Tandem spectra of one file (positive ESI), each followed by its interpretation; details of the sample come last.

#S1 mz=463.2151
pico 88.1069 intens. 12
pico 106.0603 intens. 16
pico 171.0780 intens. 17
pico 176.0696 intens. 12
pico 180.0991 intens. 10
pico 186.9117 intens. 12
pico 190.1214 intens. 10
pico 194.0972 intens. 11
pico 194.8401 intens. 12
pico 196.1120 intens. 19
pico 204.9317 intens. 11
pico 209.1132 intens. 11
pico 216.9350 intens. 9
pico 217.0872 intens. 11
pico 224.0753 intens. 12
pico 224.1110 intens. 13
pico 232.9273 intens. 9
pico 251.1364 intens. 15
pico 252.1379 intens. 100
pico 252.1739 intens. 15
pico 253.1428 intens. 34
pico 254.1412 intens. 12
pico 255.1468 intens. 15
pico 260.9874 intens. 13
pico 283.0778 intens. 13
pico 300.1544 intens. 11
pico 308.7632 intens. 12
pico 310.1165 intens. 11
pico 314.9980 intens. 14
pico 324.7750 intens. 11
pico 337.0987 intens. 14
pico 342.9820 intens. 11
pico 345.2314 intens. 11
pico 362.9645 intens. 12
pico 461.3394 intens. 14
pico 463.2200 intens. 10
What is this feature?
Tentatively desmethyl loperamide, CNC(=O)C(CCN1CCC(O)(c2ccc(Cl)cc2)CC1)(c1ccccc1)c1ccccc1 (C28H31ClN2O2, [M+H]+). Some main peaks are unassigned, so the spectrum may be mixed. Elutes at 5.1 min.

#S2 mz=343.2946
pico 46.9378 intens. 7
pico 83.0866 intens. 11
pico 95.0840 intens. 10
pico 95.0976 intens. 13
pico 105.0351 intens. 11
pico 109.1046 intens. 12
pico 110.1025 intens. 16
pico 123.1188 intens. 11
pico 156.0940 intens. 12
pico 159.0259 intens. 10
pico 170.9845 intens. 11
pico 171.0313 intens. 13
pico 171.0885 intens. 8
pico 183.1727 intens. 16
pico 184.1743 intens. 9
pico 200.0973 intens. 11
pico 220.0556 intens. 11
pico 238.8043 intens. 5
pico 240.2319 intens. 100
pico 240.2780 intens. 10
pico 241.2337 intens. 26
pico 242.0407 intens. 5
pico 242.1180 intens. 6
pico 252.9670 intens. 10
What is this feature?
The ion is C19H39N2O3+. Elutes at 5.4 min.

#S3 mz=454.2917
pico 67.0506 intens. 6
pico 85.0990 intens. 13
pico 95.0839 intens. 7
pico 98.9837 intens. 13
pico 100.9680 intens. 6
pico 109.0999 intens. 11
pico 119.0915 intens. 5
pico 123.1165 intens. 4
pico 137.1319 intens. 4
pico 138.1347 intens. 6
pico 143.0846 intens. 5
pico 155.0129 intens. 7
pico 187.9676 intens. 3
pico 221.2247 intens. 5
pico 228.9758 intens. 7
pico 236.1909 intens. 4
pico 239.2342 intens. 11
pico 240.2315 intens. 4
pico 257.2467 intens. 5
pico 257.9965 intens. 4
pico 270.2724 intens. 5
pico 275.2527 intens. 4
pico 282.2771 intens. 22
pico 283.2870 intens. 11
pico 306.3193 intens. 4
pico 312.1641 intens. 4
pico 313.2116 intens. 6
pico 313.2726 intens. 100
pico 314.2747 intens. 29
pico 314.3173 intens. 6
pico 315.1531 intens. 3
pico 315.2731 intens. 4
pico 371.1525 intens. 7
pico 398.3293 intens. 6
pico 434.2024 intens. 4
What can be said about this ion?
Probably LPE 16:0, C21H44NO7P, as [M+H]+. Elutes at 6.7 min.

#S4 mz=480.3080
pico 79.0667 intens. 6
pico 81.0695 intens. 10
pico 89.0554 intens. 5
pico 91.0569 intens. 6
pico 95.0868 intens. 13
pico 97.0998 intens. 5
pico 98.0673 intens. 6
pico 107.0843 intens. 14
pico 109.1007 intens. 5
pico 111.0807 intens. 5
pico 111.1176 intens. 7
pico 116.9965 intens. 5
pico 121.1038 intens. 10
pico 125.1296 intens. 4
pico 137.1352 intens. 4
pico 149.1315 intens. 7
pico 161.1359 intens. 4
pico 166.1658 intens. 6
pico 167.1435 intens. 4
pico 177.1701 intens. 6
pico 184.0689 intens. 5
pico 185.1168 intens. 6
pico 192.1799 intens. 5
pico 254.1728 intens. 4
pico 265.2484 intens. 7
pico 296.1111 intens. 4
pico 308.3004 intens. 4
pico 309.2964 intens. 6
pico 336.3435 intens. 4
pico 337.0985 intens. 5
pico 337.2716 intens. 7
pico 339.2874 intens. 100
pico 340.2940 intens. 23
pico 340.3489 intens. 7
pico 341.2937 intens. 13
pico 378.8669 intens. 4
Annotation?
The ion is C23H47NO7P+. Elutes at 6.7 min.

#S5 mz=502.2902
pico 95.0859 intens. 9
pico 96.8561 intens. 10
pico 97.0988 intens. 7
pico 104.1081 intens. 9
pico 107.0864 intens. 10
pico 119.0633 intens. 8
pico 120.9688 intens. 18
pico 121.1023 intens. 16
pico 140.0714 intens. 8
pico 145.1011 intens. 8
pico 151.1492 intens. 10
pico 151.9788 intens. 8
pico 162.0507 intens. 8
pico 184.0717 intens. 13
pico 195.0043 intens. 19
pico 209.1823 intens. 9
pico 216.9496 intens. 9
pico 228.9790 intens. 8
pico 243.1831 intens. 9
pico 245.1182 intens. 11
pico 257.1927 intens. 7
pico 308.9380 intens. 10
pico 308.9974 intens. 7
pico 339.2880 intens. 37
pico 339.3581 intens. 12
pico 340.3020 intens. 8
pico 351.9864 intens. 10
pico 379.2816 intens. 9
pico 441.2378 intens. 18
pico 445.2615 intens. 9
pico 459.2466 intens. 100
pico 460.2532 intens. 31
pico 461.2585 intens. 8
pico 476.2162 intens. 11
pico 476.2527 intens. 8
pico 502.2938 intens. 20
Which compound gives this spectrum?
The ion is C23H46NNaO7P+. Elutes at 6.8 min.

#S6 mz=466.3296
pico 84.0790 intens. 6
pico 95.0860 intens. 17 C7H11+
pico 98.9824 intens. 10
pico 99.9183 intens. 6
pico 107.0844 intens. 8
pico 109.0974 intens. 9
pico 149.1374 intens. 5
pico 153.1231 intens. 7
pico 155.0141 intens. 28
pico 173.0181 intens. 5
pico 175.1426 intens. 7
pico 184.0665 intens. 6
pico 200.0497 intens. 10
pico 203.9315 intens. 7
pico 216.0695 intens. 8
pico 219.0426 intens. 6 C8H12O5P+
pico 219.2044 intens. 6
pico 236.2402 intens. 9
pico 266.9563 intens. 7
pico 279.3248 intens. 7
pico 292.2989 intens. 100 C20H38N+ (C3H11O6P lost)
pico 293.3031 intens. 53
pico 294.2980 intens. 7
pico 300.2651 intens. 6
pico 310.3112 intens. 23 C20H40NO+ (C3H9O5P lost)
pico 311.3170 intens. 19
pico 313.2704 intens. 5
pico 314.2791 intens. 5
pico 315.2808 intens. 8
pico 328.2888 intens. 5
pico 346.1670 intens. 8
pico 390.2843 intens. 14
pico 391.2781 intens. 13
pico 424.3147 intens. 7
pico 446.3011 intens. 6
pico 464.3103 intens. 11
Best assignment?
Probably LPE O-18:1, C23H48NO6P, as [M+H]+. Estimated probability 0.81. Elutes at 7.0 min.

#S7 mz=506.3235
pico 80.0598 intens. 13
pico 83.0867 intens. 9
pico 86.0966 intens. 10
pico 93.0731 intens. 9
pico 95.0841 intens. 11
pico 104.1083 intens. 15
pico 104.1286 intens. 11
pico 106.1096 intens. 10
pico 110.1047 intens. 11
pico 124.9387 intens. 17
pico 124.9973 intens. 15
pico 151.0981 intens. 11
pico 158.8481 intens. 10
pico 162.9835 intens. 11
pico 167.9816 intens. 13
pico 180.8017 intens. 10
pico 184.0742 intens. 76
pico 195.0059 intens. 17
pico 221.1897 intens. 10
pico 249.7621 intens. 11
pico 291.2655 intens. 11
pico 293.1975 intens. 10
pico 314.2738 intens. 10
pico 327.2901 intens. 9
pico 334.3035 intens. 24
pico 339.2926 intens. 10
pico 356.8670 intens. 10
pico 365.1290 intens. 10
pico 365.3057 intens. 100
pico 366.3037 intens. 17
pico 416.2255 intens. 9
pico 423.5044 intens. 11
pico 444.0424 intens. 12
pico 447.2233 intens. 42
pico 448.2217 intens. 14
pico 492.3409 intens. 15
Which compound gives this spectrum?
Ion formula probably C25H49NO7P+. Elutes at 7.0 min.

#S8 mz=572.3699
pico 65.0570 intens. 8
pico 83.0496 intens. 10 C5H7O+
pico 86.0971 intens. 15 C5H12N+
pico 91.0532 intens. 9
pico 95.0491 intens. 9 C6H7O+
pico 104.1072 intens. 41 C5H14NO+
pico 105.1098 intens. 10
pico 110.0691 intens. 14
pico 124.9976 intens. 7
pico 132.0860 intens. 7
pico 133.1015 intens. 11 C10H13+
pico 146.9815 intens. 25
pico 149.1251 intens. 9
pico 158.9682 intens. 9 CH4O7P+
pico 166.0634 intens. 9 C5H13NO3P+
pico 176.9914 intens. 14
pico 184.0723 intens. 100
pico 186.0730 intens. 8
pico 207.9937 intens. 7
pico 215.1411 intens. 8
pico 256.2309 intens. 7
pico 258.1135 intens. 8
pico 291.2603 intens. 8
pico 313.2717 intens. 9
pico 358.2085 intens. 8
pico 365.3059 intens. 13 C23H41O3+
pico 389.3004 intens. 24
pico 391.3227 intens. 9
pico 448.2406 intens. 7
pico 487.2610 intens. 9
pico 510.1841 intens. 8
pico 511.2754 intens. 33
pico 512.2825 intens. 22
pico 515.4104 intens. 8
pico 554.3411 intens. 8
pico 572.3699 intens. 18 C30H55NO7P+ (precursor)
Which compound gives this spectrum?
A weak lead: LPC 22:4, C30H54NO7P, [M+H]+. Estimated probability 0.58. Elutes at 7.1 min.

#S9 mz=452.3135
pico 98.0945 intens. 12
pico 98.9819 intens. 9
pico 111.0410 intens. 9
pico 119.0823 intens. 10
pico 142.0215 intens. 7
pico 150.0710 intens. 6
pico 155.0121 intens. 16
pico 173.0128 intens. 7
pico 195.1733 intens. 7
pico 221.1244 intens. 9
pico 224.2361 intens. 7
pico 227.0610 intens. 5
pico 238.2486 intens. 8
pico 246.0716 intens. 7
pico 275.0354 intens. 8
pico 277.3016 intens. 7
pico 279.1286 intens. 10
pico 279.2316 intens. 5
pico 280.2656 intens. 6
pico 280.3004 intens. 100 C19H38N+ (C3H9O6P lost)
pico 281.3015 intens. 23
pico 282.2091 intens. 8
pico 282.3130 intens. 10
pico 287.8843 intens. 5
pico 298.3120 intens. 44
pico 299.3171 intens. 8
pico 304.2219 intens. 6
pico 337.2777 intens. 6
pico 339.1861 intens. 6
pico 343.0264 intens. 8
pico 355.1675 intens. 7
pico 378.2825 intens. 8
pico 379.2838 intens. 12
pico 387.1537 intens. 7
pico 398.3695 intens. 7
pico 437.1862 intens. 8
What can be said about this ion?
Probably LPE O-17:1, C22H46NO6P, as [M+H]+. Estimated probability 0.75. Elutes at 7.1 min.

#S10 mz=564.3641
pico 76.9651 intens. 8
pico 86.0977 intens. 12
pico 104.1093 intens. 8
pico 110.1087 intens. 7
pico 119.0742 intens. 11
pico 124.9986 intens. 11
pico 129.9472 intens. 7
pico 135.1213 intens. 8
pico 142.9445 intens. 12
pico 175.0083 intens. 8
pico 184.0125 intens. 10
pico 184.0728 intens. 100
pico 185.0708 intens. 7
pico 186.0757 intens. 10
pico 196.8655 intens. 7
pico 198.0946 intens. 6
pico 270.2792 intens. 5 C17H36NO+
pico 275.0091 intens. 5
pico 291.0737 intens. 7
pico 324.7680 intens. 11
pico 340.2890 intens. 7
pico 350.1243 intens. 9
pico 352.2924 intens. 8
pico 382.3033 intens. 7
pico 385.2239 intens. 8
pico 390.2027 intens. 7
pico 400.9128 intens. 6
pico 429.1929 intens. 6
pico 449.1881 intens. 7
pico 461.1776 intens. 8
pico 475.2037 intens. 7
pico 477.2117 intens. 8
pico 481.2156 intens. 5
pico 530.4018 intens. 6
pico 539.2006 intens. 7
pico 552.2074 intens. 7
What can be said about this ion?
Likely formula C28H54NO8P ([M+H]+, ion C28H55NO8P+). Likely class: Glycerophospholipids. Estimated probability 0.75. Elutes at 7.2 min.

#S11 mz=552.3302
pico 93.0673 intens. 11
pico 95.0840 intens. 10
pico 104.1115 intens. 12
pico 109.1059 intens. 12
pico 111.0892 intens. 12
pico 123.1209 intens. 14
pico 125.0004 intens. 9 C2H6O4P+
pico 135.1192 intens. 9
pico 149.1398 intens. 15
pico 173.0154 intens. 12
pico 173.1410 intens. 10
pico 184.0742 intens. 100
pico 185.0755 intens. 10
pico 198.1898 intens. 12
pico 209.1939 intens. 9
pico 237.2158 intens. 10
pico 240.0994 intens. 10 C8H19NO5P+
pico 240.7960 intens. 10
pico 283.0647 intens. 11
pico 294.8062 intens. 12
pico 315.2170 intens. 10 C17H31O5+
pico 339.2887 intens. 10 C21H39O3+
pico 359.2855 intens. 15
pico 367.2532 intens. 11
pico 367.3214 intens. 69 C23H43O3+ (C3H8NO6P lost)
pico 368.3172 intens. 28
pico 369.3339 intens. 11
pico 381.3362 intens. 14 C24H45O3+ (C2H6NO6P lost)
pico 394.2342 intens. 10 C18H37NO6P+ (C8H14O3 lost)
pico 463.2119 intens. 10
pico 464.0509 intens. 11
pico 466.2245 intens. 9
pico 489.2773 intens. 10
pico 492.3425 intens. 12
pico 495.2737 intens. 10
pico 511.3300 intens. 11
Best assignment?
Ion formula probably C26H51NO9P+. Estimated probability 0.58. Elutes at 7.2 min.
Chance of each structure for C26H50NO9P [M+H]+: CCCCCCCCC=CCCCCCCCC(=O)OCC(COCC)OP(=O)(O)OCC(N)C(=O)O, p=0.32; other, p=0.68

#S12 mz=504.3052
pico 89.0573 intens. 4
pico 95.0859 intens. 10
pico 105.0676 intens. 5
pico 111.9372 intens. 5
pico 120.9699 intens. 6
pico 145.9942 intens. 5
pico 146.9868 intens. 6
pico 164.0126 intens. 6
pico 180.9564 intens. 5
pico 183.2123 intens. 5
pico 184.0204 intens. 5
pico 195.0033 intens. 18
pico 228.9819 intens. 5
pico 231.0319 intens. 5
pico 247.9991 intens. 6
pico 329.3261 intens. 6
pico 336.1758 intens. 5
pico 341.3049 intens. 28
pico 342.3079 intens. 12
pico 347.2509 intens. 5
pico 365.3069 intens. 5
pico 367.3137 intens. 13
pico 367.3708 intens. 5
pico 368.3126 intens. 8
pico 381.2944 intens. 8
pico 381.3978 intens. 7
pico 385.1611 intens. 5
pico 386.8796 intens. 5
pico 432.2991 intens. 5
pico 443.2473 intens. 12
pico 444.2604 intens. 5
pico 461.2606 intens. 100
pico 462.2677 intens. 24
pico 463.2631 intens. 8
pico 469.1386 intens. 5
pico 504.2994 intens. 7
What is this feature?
A weak lead: LPE 18:0, C23H48NO7P, [M+Na]+. Elutes at 7.3 min.

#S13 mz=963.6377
pico 120.0806 intens. 7 C8H10N+
pico 159.1160 intens. 5 C12H15+
pico 173.0937 intens. 6
pico 175.1333 intens. 6 C9H19O3+
pico 184.0743 intens. 7
pico 198.0469 intens. 9
pico 211.1389 intens. 5
pico 212.1040 intens. 11 C7H19NO4P+
pico 216.0635 intens. 6 C5H15NO6P+
pico 236.2459 intens. 5
pico 273.7115 intens. 5
pico 300.1371 intens. 5
pico 339.2847 intens. 5
pico 341.3047 intens. 19 C21H41O3+
pico 342.3023 intens. 16 C23H38N2+•
pico 421.2732 intens. 8
pico 441.1976 intens. 7
pico 461.3094 intens. 6
pico 464.3126 intens. 19 C23H47NO6P+
pico 465.3135 intens. 6
pico 465.3659 intens. 5
pico 468.2004 intens. 5
pico 480.3129 intens. 5
pico 482.3224 intens. 100
pico 483.3275 intens. 25
pico 487.2869 intens. 8
pico 489.3295 intens. 7
pico 526.2883 intens. 11
pico 528.2745 intens. 6
pico 529.2985 intens. 5
pico 537.2677 intens. 6
pico 546.3410 intens. 7 C24H53NO10P+
pico 547.7966 intens. 6
pico 565.3593 intens. 5 C28H53O11+
pico 602.2570 intens. 6
pico 750.2958 intens. 5
Best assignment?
A weak lead: LPE 18:0, C23H48NO7P, [2M+H]+. This ion alone may not settle the call. Estimated probability 0.51. Elutes at 7.3 min.

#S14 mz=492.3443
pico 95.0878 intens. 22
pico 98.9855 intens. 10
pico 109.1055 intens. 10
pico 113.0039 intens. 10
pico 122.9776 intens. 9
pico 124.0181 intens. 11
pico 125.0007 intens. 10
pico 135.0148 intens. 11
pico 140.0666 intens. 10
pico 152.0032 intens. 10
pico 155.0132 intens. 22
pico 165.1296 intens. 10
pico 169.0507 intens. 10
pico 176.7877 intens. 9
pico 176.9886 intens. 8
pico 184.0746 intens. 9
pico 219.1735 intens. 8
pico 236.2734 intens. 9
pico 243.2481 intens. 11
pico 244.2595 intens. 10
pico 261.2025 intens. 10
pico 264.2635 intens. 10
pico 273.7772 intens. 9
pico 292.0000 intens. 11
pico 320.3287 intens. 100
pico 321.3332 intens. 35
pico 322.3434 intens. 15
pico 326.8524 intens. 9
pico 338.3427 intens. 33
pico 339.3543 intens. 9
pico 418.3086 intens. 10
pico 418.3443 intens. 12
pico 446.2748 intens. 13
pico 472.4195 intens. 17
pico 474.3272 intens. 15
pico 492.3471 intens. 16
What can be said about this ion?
Ion formula probably C25H51NO6P+. Elutes at 7.6 min.

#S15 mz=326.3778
pico 48.9499 intens. 5
pico 79.0543 intens. 10
pico 99.0635 intens. 8
pico 109.0619 intens. 10
pico 119.0850 intens. 6
pico 159.1285 intens. 7
pico 161.0804 intens. 9
pico 171.0155 intens. 8
pico 173.0937 intens. 9
pico 180.9644 intens. 6
pico 184.2134 intens. 9
pico 186.2207 intens. 97 C12H28N+ (C10H20 lost)
pico 187.1155 intens. 9
pico 187.1699 intens. 12
pico 187.2266 intens. 11
pico 188.9035 intens. 7
pico 218.0694 intens. 8
pico 223.1210 intens. 9
pico 228.1554 intens. 10
pico 238.2514 intens. 7
pico 269.1526 intens. 11
pico 289.8673 intens. 8
pico 291.8540 intens. 8
pico 296.2171 intens. 8
pico 302.2588 intens. 9
pico 326.3768 intens. 100 C22H48N+ (precursor)
Best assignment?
Tentatively Didecyl-dimethylammonium, CCCCCCCCCC[N+](C)(C)CCCCCCCCCC or a related isomer (C22H48N, [M]+). Likely class: Organonitrogen compounds. Estimated probability 0.59. Elutes at 7.6 min.
Chance of each structure for C22H48N [M]+: Didecyl-dimethylammonium, CCCCCCCCCC[N+](C)(C)CCCCCCCCCC, p=0.59; other, p=0.41

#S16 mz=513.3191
pico 83.0849 intens. 11 C6H11+
pico 98.9837 intens. 30 H4O4P+
pico 99.9103 intens. 7
pico 101.0601 intens. 8 C5H9O2+
pico 104.1082 intens. 9
pico 109.0995 intens. 14
pico 125.0031 intens. 7
pico 135.0012 intens. 8
pico 135.0636 intens. 7
pico 137.0019 intens. 8
pico 137.0321 intens. 7
pico 155.0096 intens. 12 C3H8O5P+
pico 173.0226 intens. 8
pico 176.9918 intens. 22
pico 183.0619 intens. 6
pico 184.0699 intens. 7
pico 194.9986 intens. 8
pico 211.0266 intens. 6
pico 223.1036 intens. 10
pico 247.2207 intens. 7
pico 257.8884 intens. 8
pico 267.2681 intens. 12 C18H35O+
pico 270.2173 intens. 7
pico 270.2435 intens. 9
pico 285.2765 intens. 8
pico 296.9605 intens. 7
pico 313.0328 intens. 8
pico 340.9716 intens. 8
pico 341.3045 intens. 100 C21H41O3+ (C3H9O6P lost)
pico 342.3067 intens. 30
pico 343.3105 intens. 6
pico 370.2422 intens. 6
pico 401.1798 intens. 7
pico 471.2882 intens. 17
pico 472.2822 intens. 8
pico 473.2862 intens. 7 C21H46O9P+ (C3H4 lost)
Which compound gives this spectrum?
Probably LPG 18:0, C24H49O9P, as [M+H]+. Estimated probability 0.75. Elutes at 7.8 min.

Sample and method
Sample origin: Homo sapiens
Acquired on: maXis
Material: sputum
Method: maXis
Clinical group: cystic fibrosis
Project: Drug Metabolism Demo Data
Keywords: drug metabolism
